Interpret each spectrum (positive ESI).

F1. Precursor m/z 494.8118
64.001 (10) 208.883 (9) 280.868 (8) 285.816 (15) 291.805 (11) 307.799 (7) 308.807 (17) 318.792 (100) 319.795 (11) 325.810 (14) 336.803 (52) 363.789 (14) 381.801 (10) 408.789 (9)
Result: Likely inorganic or metal-containing ion. Estimated probability 0.80. It comes off at 10.9 min.

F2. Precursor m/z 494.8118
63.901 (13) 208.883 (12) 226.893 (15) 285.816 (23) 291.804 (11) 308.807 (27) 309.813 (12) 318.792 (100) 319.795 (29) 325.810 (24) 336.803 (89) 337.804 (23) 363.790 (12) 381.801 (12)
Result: Likely inorganic or metal-containing ion. Estimated probability 0.80. It comes off at 10.9 min.

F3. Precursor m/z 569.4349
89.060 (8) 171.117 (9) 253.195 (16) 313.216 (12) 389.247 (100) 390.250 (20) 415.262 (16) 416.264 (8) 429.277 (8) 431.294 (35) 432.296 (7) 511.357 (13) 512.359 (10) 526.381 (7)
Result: By mass alone: 171.117 C13H15+, 89.060 C4H9O2+. It comes off at 10.9 min.

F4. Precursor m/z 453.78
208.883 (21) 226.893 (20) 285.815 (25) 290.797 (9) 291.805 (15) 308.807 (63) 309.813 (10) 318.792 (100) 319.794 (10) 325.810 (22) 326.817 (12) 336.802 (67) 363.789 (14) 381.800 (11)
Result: Likely inorganic or metal-containing ion. Estimated probability 0.80. It comes off at 10.9 min.

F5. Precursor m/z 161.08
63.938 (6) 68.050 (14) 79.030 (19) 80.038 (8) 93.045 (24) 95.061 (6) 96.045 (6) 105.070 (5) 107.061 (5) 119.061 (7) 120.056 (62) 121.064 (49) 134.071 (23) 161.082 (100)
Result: By mass alone: 107.061 C6H7N2+, 96.045 C5H6NO+, 95.061 C5H7N2+, 93.045 C5H5N2+, 68.050 C4H6N+. It comes off at 10.9 min.

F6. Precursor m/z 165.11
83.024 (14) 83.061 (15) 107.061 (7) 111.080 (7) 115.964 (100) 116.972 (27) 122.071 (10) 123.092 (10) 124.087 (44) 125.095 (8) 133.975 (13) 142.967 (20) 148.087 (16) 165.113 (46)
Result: By mass alone: 83.061 C4H7N2+. It comes off at 10.9 min.

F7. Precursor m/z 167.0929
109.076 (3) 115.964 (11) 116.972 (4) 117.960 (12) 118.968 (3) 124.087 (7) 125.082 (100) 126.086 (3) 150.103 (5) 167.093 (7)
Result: By mass alone: 125.082 C5H9N4+. It comes off at 10.9 min.

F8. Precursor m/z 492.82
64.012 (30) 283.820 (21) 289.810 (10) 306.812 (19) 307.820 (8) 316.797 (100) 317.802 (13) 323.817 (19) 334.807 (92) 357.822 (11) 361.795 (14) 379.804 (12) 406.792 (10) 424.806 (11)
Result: Likely inorganic or metal-containing ion. Estimated probability 0.80. It comes off at 10.9 min.

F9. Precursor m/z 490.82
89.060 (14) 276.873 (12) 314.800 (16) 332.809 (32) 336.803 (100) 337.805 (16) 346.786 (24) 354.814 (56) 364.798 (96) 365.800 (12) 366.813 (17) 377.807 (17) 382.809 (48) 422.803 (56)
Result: Likely inorganic or metal-containing ion. Estimated probability 0.80. It comes off at 10.9 min.

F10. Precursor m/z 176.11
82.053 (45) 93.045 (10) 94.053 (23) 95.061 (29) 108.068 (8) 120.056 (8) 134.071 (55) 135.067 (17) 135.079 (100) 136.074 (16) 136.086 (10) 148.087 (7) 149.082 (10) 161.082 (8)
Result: Unknown. It comes off at 11.0 min.

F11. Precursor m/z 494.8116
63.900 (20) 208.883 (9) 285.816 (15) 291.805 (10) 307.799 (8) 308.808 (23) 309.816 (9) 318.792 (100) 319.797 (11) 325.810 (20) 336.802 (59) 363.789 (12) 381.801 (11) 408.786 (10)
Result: Likely inorganic or metal-containing ion. Estimated probability 0.80. It comes off at 11.0 min.

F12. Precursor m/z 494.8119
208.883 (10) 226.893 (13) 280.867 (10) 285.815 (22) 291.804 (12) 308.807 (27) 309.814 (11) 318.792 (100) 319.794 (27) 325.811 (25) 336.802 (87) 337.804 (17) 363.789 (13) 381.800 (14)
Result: Likely inorganic or metal-containing ion. Estimated probability 0.80. It comes off at 11.0 min.

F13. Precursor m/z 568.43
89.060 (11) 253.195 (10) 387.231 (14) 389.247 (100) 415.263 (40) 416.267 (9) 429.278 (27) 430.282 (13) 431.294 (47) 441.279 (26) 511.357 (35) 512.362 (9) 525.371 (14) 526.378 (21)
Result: By mass alone: 89.060 C4H9O2+. It comes off at 11.0 min.

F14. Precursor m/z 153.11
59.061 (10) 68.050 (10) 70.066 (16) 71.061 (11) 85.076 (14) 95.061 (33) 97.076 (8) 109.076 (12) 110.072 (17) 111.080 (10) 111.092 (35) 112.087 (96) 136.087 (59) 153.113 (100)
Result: By mass alone: 85.076 C4H9N2+, 71.061 C3H7N2+, 70.066 C4H8N+, 59.061 C2H7N2+. It comes off at 11.0 min.

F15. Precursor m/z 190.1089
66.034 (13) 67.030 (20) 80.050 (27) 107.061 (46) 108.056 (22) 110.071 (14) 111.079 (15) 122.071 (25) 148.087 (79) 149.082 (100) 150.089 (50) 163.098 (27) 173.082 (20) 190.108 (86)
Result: By mass alone: 148.087 C8H10N3+, 107.061 C6H7N2+, 67.030 C3H3N2+. It comes off at 11.0 min.

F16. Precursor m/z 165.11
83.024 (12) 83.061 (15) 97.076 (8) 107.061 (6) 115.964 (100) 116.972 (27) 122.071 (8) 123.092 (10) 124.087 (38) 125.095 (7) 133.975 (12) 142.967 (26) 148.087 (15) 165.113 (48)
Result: By mass alone: 97.076 C5H9N2+, 83.061 C4H7N2+. It comes off at 11.0 min.

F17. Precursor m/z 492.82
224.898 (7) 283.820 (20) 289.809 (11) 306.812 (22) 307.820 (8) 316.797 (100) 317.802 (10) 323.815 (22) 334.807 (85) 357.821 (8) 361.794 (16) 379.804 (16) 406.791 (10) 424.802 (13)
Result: Likely inorganic or metal-containing ion. Estimated probability 0.80. It comes off at 11.0 min.

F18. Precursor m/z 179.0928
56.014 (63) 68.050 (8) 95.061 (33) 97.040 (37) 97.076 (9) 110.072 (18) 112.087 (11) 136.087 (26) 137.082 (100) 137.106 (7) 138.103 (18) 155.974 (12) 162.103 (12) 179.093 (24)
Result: By mass alone: 136.087 C7H10N3+, 97.076 C5H9N2+, 97.040 C4H5N2O+, 95.061 C5H7N2+, 68.050 C4H6N+, 56.014 C2H2NO+. It comes off at 11.0 min.

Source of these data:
Organism: Euphorbiaceae
MS platform: Q-Exactive Plus
Preparation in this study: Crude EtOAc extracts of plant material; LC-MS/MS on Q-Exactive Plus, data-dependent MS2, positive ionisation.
Setting: New Caledonia
Extract: ethyl acetate
Material: plant crude extract
Method: Q-Exactive Plus, ddMS2, positive mode
Dataset: New Caledonian Euphorbiaceae part2
